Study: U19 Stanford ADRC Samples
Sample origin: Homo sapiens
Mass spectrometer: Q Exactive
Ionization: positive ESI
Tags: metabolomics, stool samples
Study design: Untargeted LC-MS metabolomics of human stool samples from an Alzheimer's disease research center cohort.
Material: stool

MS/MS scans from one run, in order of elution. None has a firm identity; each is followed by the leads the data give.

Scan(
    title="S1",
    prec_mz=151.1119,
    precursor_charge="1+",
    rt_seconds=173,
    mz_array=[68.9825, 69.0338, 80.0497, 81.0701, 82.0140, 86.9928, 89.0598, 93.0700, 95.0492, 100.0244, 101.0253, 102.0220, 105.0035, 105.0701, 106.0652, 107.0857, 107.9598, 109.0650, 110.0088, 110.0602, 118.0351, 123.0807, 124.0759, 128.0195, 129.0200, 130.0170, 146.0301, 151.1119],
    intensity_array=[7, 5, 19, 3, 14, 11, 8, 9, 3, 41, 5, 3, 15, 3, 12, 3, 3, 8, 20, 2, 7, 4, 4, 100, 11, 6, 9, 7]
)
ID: Composition C10H15O+; not identified further. Some main peaks are unassigned, so the spectrum may be mixed.

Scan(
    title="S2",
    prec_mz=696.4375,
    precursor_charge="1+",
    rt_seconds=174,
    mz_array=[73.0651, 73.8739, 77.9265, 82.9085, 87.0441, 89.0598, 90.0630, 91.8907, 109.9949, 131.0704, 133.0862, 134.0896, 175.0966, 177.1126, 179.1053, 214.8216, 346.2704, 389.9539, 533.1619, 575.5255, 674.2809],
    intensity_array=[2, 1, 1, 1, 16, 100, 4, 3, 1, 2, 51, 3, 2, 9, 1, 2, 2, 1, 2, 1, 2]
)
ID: [M+NH4]+ of C30H62O16, probably HO-PEG15-OH, OCCOCCOCCOCCOCCOCCOCCOCCOCCOCCOCCOCCOCCOCCOCCO. Class: Organooxygen compounds. Estimated probability 0.88.
Ranked candidates for C30H62O16 [M+NH4]+: HO-PEG15-OH, OCCOCCOCCOCCOCCOCCOCCOCCOCCOCCOCCOCCOCCOCCOCCO: 0.88 | not listed: 0.12
Assigned peaks: 87.0441: C4H7O2+ | 89.0598: C4H9O2+ (*CCOCCO) | 133.0862: C6H13O3+ (*CCOCCOCCO) | 177.1126: C8H17O4+ (*CCOCCOCCOCCO)

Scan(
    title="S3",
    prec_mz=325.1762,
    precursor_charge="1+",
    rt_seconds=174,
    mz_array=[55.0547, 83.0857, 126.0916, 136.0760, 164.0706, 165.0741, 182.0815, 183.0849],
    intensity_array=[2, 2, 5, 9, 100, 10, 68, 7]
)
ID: Ion formula probably C16H25N2O5+. Another ion of the same compound would help confirm this. Estimated probability 0.84.
Assigned peaks: 126.0916: C7H12NO+ | 136.0760: C8H10NO+ | 164.0706: C9H10NO2+ | 182.0815: C9H12NO3+

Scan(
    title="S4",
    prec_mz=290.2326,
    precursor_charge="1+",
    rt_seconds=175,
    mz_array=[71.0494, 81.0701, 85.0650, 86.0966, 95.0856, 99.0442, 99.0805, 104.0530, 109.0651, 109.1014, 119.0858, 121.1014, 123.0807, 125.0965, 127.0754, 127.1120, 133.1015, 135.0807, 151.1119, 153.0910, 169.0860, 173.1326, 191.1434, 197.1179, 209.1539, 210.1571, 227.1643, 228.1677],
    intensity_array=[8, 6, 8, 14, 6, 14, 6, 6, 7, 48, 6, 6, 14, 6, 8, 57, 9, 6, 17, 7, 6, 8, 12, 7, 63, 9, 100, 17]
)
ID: Ion C15H32NO4+, likely [M+NH4]+ of C15H28O4; structure open. Estimated probability 0.84.
Assigned peaks: 71.0494: C4H7O+ | 81.0701: C6H9+ | 85.0650: C5H9O+ | 95.0856: C7H11+ | 99.0442: C5H7O2+ | 99.0805: C6H11O+ | 109.0651: C7H9O+ | 109.1014: C8H13+ | 119.0858: C9H11+ | 121.1014: C9H13+ | 123.0807: C8H11O+ | 125.0965: C8H13O+ | 127.0754: C7H11O2+ | 127.1120: C8H15O+ | 133.1015: C10H13+ | 135.0807: C9H11O+ | 151.1119: C10H15O+ | 153.0910: C9H13O2+ | 173.1326: C13H17+ | 191.1434: C13H19O+ (loss of C2H13NO3) | 209.1539: C13H21O2+ (loss of C2H11NO2) | 227.1643: C13H23O3+ (loss of C2H9NO)

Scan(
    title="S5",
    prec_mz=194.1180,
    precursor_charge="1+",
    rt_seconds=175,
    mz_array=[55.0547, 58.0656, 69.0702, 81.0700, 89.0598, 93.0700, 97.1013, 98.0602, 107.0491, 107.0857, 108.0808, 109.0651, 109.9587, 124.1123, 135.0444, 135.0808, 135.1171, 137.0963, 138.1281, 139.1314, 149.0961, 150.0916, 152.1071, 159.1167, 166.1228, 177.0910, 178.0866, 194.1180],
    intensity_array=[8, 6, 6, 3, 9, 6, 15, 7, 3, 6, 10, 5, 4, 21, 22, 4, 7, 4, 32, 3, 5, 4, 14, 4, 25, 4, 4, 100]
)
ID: Ion C11H16NO2+, likely [M+H]+ of C11H15NO2; structure open. This scan alone may not settle the call. Estimated probability 0.74.
Ranked candidates for C11H17NO3 [M+H-H2O]+: isoproterenol, CC(C)NCC(O)c1ccc(O)c(O)c1: 0.11 | not listed: 0.89
Assigned peaks: 55.0547: C4H7+ | 58.0656: C3H8N+ | 69.0702: C5H9+ | 81.0700: C6H9+ | 93.0700: C7H9+ | 97.1013: C7H13+ (loss of C4H3NO2) | 98.0602: C5H8NO+ (loss of C6H8O) | 107.0491: C7H7O+ (loss of C4H9NO) | 107.0857: C8H11+ (loss of C3H5NO2) | 108.0808: C7H10N+ (loss of C4H6O2) | 109.0651: C7H9O+ (loss of C4H7NO) | 124.1123: C8H14N+ (loss of C3H2O2) | 135.0444: C8H7O2+ (loss of C3H9N) | 135.0808: C9H11O+ (loss of C2H5NO) | 135.1171: C10H15+ (loss of CHNO2) | 137.0963: C9H13O+ (loss of C2H3NO) | 138.1281: C9H16N+ (loss of C2O2) | 149.0961: C10H13O+ (loss of CH3NO) | 150.0916: C9H12NO+ (loss of C2H4O) | 152.1071: C9H14NO+ (loss of C2H2O) | 166.1228: C10H16NO+ (loss of CO) | 177.0910: C11H13O2+ (loss of NH3) | 178.0866: C10H12NO2+ (loss of CH4) | 194.1180: C11H16NO2+ precursor

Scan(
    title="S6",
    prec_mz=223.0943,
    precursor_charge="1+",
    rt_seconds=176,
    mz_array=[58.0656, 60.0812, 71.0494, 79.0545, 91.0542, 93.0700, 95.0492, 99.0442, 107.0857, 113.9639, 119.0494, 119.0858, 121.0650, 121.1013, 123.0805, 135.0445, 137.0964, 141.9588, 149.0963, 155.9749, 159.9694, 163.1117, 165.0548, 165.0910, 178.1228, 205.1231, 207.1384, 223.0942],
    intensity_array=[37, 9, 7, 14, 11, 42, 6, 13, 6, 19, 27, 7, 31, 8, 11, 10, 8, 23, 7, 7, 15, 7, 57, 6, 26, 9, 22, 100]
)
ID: Ion C10H16NaO4+, likely [M+Na]+ of C10H16O4; structure open.

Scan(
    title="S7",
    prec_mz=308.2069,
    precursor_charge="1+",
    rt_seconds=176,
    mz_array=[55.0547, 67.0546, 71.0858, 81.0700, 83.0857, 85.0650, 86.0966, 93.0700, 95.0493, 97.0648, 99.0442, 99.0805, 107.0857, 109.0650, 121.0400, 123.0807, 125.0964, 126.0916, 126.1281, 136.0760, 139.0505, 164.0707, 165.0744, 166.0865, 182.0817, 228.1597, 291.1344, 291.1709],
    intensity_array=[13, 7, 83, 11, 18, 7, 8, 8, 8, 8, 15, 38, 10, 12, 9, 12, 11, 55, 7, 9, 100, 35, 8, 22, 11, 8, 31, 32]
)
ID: Ion formula probably C14H30NO6+. This scan alone may not settle the call. Estimated probability 0.76.
Assigned peaks: 55.0547: C4H7+ | 67.0546: C5H7+ | 71.0858: C5H11+ | 81.0700: C6H9+ | 83.0857: C6H11+ | 85.0650: C5H9O+ | 93.0700: C7H9+ | 95.0493: C6H7O+ | 97.0648: C6H9O+ | 99.0442: C5H7O2+ | 99.0805: C6H11O+ | 107.0857: C8H11+ | 109.0650: C7H9O+ | 123.0807: C8H11O+ | 125.0964: C8H13O+ | 164.0707: C9H10NO2+ | 166.0865: C9H12NO2+ | 228.1597: C12H22NO3+ (loss of C2H8O3)

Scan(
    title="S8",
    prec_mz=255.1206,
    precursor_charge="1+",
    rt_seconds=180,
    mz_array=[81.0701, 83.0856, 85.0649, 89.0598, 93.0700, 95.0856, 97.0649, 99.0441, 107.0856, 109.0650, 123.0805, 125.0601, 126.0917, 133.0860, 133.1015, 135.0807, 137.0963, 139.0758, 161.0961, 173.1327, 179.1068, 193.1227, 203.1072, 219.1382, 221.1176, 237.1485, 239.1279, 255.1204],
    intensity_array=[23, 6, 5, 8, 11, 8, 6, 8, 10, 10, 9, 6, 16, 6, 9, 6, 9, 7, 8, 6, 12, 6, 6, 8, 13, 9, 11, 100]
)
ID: Ion C11H20NaO5+, likely [M+Na]+ of C11H20O5; structure open. Estimated probability 0.78.
Assigned peaks: 81.0701: C6H9+ | 83.0856: C6H11+ | 85.0649: C5H9O+ | 89.0598: C4H9O2+ | 93.0700: C7H9+ | 95.0856: C7H11+ | 97.0649: C6H9O+ | 99.0441: C5H7O2+ | 107.0856: C8H11+ | 109.0650: C7H9O+ | 123.0805: C8H11O+ | 125.0601: C7H9O2+ | 133.0860: C6H13O3+ | 133.1015: C10H13+ | 135.0807: C9H11O+ | 137.0963: C9H13O+ | 139.0758: C8H11O2+ | 161.0961: C11H13O+ (loss of H7NaO4) | 179.1068: C11H15O2+ (loss of H5NaO3) | 255.1204: C11H20NaO5+ precursor

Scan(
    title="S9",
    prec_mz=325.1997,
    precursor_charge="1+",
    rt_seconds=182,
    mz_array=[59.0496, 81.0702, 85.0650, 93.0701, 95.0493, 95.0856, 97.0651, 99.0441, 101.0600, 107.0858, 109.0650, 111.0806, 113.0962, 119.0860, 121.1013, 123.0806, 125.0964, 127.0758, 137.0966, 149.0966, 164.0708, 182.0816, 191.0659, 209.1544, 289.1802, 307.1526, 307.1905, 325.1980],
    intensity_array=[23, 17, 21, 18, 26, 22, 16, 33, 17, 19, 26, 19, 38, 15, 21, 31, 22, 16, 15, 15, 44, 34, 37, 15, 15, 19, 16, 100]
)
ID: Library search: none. No confident formula. Precursor loses H2O to 307.1905. Low-mass fragments fit 149.0966 C10H13O+, 137.0966 C9H13O+, 127.0758 C7H11O2+, 125.0964 C8H13O+, 123.0806 C8H11O+, 121.1013 C9H13+, 119.0860 C9H11+, 113.0962 C7H13O+, 111.0806 C7H11O+, 109.0650 C7H9O+, 107.0858 C8H11+, 101.0600 C5H9O2+, 99.0441 C5H7O2+, 97.0651 C6H9O+, 95.0856 C7H11+, 95.0493 C6H7O+, 93.0701 C7H9+, 85.0650 C5H9O+, 81.0702 C6H9+, 59.0496 C3H7O+.

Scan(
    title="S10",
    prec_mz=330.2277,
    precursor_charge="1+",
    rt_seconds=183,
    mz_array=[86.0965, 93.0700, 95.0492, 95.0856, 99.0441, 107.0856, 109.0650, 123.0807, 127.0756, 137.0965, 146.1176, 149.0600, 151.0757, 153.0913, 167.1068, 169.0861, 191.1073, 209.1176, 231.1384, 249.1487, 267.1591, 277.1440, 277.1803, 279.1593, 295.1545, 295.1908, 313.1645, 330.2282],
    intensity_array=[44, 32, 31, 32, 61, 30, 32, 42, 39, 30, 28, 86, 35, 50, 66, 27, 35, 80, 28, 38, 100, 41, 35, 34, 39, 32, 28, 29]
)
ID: Ion formula probably C17H32NO5+. Estimated probability 0.81.
Assigned peaks: 86.0965: C5H12N+ | 93.0700: C7H9+ | 95.0492: C6H7O+ | 95.0856: C7H11+ | 99.0441: C5H7O2+ | 107.0856: C8H11+ | 109.0650: C7H9O+ | 123.0807: C8H11O+ | 127.0756: C7H11O2+ | 137.0965: C9H13O+ | 146.1176: C7H16NO2+ | 149.0600: C9H9O2+ | 151.0757: C9H11O2+ | 153.0913: C9H13O2+ | 167.1068: C10H15O2+ | 169.0861: C9H13O3+ | 231.1384: C15H19O2+ (loss of C2H13NO3) | 249.1487: C15H21O3+ (loss of C2H11NO2) | 267.1591: C15H23O4+ (loss of C2H9NO) | 277.1803: C17H25O3+ (loss of 2 H2O + NH3) | 295.1908: C17H27O4+ (loss of H2O + NH3) | 330.2282: C17H32NO5+ precursor

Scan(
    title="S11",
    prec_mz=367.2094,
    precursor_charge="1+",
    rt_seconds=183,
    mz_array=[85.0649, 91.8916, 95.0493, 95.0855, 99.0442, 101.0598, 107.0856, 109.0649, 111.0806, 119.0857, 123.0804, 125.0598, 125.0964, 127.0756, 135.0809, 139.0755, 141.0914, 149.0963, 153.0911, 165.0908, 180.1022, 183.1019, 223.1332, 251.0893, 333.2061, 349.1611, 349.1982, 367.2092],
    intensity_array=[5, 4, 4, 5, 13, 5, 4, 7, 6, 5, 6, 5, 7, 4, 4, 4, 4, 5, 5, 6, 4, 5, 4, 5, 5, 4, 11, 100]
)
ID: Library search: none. No confident formula. Precursor loses H2O to 349.1982. Low-mass fragments fit 149.0963 C10H13O+, 141.0914 C8H13O2+, 139.0755 C8H11O2+, 135.0809 C9H11O+, 127.0756 C7H11O2+, 125.0964 C8H13O+, 125.0598 C7H9O2+, 123.0804 C8H11O+, 119.0857 C9H11+, 111.0806 C7H11O+, 109.0649 C7H9O+, 107.0856 C8H11+, 101.0598 C5H9O2+, 99.0442 C5H7O2+, 95.0855 C7H11+, 95.0493 C6H7O+, 85.0649 C5H9O+.

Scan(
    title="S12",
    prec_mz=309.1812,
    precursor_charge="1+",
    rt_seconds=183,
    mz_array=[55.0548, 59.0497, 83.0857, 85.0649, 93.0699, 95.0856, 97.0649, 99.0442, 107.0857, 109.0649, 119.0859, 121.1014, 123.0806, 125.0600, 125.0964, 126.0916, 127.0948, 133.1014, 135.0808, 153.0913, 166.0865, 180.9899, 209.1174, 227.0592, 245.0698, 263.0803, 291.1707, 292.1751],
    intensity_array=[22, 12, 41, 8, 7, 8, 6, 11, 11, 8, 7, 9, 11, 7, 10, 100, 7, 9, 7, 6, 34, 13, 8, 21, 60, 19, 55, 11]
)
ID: Ion C16H25N2O4+, likely [M+H]+ of C16H24N2O4; structure open. This scan alone may not settle the call. Estimated probability 0.75.
Assigned peaks: 55.0548: C4H7+ | 59.0497: C3H7O+ | 83.0857: C6H11+ | 85.0649: C5H9O+ | 93.0699: C7H9+ | 95.0856: C7H11+ | 97.0649: C6H9O+ | 99.0442: C5H7O2+ | 107.0857: C8H11+ | 109.0649: C7H9O+ | 119.0859: C9H11+ | 121.1014: C9H13+ | 123.0806: C8H11O+ | 125.0600: C7H9O2+ | 125.0964: C8H13O+ | 126.0916: C7H12NO+ | 133.1014: C10H13+ | 135.0808: C9H11O+ | 153.0913: C9H13O2+ | 166.0865: C9H12NO2+ | 209.1174: C12H17O3+ | 291.1707: C16H23N2O3+ (loss of H2O)

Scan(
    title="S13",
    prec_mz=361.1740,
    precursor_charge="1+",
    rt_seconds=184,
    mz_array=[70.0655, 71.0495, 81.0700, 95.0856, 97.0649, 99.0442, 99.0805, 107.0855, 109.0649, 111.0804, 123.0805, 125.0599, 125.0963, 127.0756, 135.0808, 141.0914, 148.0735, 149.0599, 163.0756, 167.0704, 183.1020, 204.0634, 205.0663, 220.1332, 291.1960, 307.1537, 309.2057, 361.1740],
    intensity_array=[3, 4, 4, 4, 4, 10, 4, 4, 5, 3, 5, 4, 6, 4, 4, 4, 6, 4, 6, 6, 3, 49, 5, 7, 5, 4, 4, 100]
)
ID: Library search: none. No confident formula. Low-mass fragments fit 141.0914 C8H13O2+, 135.0808 C9H11O+, 127.0756 C7H11O2+, 125.0963 C8H13O+, 125.0599 C7H9O2+, 123.0805 C8H11O+, 111.0804 C7H11O+, 109.0649 C7H9O+, 107.0855 C8H11+, 99.0805 C6H11O+, 99.0442 C5H7O2+, 97.0649 C6H9O+, 95.0856 C7H11+, 81.0700 C6H9+, 71.0495 C4H7O+, 70.0655 C4H8N+.

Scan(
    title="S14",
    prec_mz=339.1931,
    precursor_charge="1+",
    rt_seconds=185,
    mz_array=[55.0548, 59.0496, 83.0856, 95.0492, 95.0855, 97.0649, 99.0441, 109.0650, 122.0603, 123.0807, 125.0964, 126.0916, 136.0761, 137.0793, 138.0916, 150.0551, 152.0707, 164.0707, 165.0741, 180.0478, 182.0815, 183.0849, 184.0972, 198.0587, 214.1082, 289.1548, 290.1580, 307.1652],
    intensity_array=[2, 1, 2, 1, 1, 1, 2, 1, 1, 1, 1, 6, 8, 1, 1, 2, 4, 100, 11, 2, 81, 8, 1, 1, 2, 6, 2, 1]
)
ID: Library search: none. No confident formula. Low-mass fragments fit 136.0761 C8H10NO+, 126.0916 C7H12NO+.

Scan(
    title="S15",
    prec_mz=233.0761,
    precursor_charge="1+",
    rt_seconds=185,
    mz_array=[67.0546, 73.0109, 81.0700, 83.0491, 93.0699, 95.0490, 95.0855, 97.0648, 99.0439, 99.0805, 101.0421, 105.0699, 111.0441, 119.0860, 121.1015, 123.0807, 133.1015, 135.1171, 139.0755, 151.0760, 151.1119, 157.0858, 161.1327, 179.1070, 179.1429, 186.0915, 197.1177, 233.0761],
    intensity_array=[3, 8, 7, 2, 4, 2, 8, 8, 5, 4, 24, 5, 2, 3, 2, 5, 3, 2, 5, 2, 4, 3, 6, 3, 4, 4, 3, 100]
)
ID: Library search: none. Formula candidates: C10H18O2PS+, score 0.14. Low-mass fragments fit 133.1015 C10H13+, 119.0860 C9H11+, 105.0699 C8H9+, 99.0439 C5H7O2+, 95.0490 C6H7O+, 93.0699 C7H9+, 81.0700 C6H9+, 67.0546 C5H7+.

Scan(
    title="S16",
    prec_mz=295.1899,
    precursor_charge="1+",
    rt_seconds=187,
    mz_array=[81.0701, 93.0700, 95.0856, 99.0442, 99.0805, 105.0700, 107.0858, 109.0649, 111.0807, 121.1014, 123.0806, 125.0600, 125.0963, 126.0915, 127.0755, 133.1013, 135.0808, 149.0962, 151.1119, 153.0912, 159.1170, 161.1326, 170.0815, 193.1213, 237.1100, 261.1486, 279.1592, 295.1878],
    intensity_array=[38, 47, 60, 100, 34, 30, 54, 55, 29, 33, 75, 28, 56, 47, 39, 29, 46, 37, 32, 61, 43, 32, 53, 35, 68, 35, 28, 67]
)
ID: Ion formula probably C17H27O4+. Estimated probability 0.68.
Assigned peaks: 81.0701: C6H9+ | 93.0700: C7H9+ | 95.0856: C7H11+ | 99.0442: C5H7O2+ | 99.0805: C6H11O+ | 105.0700: C8H9+ | 107.0858: C8H11+ | 109.0649: C7H9O+ | 111.0807: C7H11O+ | 121.1014: C9H13+ | 123.0806: C8H11O+ | 125.0600: C7H9O2+ | 125.0963: C8H13O+ | 127.0755: C7H11O2+ | 133.1013: C10H13+ | 135.0808: C9H11O+ | 149.0962: C10H13O+ | 151.1119: C10H15O+ | 153.0912: C9H13O2+ | 159.1170: C12H15+ | 161.1326: C12H17+ | 261.1486: C16H21O3+ (loss of CH6O) | 279.1592: C16H23O4+ (loss of CH4) | 295.1878: C17H27O4+ precursor

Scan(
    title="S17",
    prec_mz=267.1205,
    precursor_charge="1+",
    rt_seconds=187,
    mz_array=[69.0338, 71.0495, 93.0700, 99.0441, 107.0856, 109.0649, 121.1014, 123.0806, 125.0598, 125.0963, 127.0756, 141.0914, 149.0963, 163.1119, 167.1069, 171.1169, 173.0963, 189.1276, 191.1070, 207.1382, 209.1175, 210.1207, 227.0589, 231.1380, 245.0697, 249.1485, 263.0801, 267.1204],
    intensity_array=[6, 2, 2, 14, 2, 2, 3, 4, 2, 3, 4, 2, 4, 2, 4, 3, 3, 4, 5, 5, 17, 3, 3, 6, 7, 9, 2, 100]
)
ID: Ion C12H20NaO5+, likely [M+Na]+ of C12H20O5; structure open. Estimated probability 0.85.
Assigned peaks: 69.0338: C4H5O+ | 71.0495: C4H7O+ | 93.0700: C7H9+ | 99.0441: C5H7O2+ | 107.0856: C8H11+ | 109.0649: C7H9O+ | 121.1014: C9H13+ | 123.0806: C8H11O+ | 125.0598: C7H9O2+ | 125.0963: C8H13O+ | 127.0756: C7H11O2+ | 141.0914: C8H13O2+ | 149.0963: C10H13O+ | 163.1119: C11H15O+ | 167.1069: C10H15O2+ | 173.0963: C12H13O+ (loss of H7NaO4) | 191.1070: C12H15O2+ (loss of H5NaO3) | 209.1175: C12H17O3+ (loss of H3NaO2) | 267.1204: C12H20NaO5+ precursor

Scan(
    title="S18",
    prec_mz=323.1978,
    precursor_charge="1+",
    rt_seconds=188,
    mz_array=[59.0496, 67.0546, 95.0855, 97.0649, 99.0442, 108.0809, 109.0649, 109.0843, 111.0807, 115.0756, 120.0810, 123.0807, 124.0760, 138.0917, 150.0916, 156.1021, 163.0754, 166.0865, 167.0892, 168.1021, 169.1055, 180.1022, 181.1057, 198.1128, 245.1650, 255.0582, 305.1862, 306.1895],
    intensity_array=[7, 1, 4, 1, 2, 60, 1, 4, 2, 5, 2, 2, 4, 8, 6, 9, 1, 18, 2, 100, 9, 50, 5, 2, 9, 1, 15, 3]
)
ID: Ion formula probably C17H27N2O4+. Estimated probability 0.64.
Assigned peaks: 59.0496: C3H7O+ | 108.0809: C7H10N+ | 115.0756: C6H11O2+ | 138.0917: C8H12NO+ | 150.0916: C9H12NO+ | 156.1021: C8H14NO2+ | 166.0865: C9H12NO2+ | 168.1021: C9H14NO2+ | 180.1022: C10H14NO2+ | 245.1650: C15H21N2O+ (loss of C2H6O3) | 305.1862: C17H25N2O3+ (loss of H2O)

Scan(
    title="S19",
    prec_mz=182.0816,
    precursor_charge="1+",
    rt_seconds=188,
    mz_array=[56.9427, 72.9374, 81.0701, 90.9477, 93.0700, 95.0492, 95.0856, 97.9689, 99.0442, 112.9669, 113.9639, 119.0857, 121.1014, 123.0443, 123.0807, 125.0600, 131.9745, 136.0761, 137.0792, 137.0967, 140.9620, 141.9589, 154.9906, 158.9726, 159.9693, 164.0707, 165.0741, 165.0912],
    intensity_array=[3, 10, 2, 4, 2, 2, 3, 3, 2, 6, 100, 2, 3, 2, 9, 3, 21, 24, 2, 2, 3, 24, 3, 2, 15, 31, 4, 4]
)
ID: Ion formula probably C9H12NO3+. Some main peaks are unassigned, so the spectrum may be mixed.
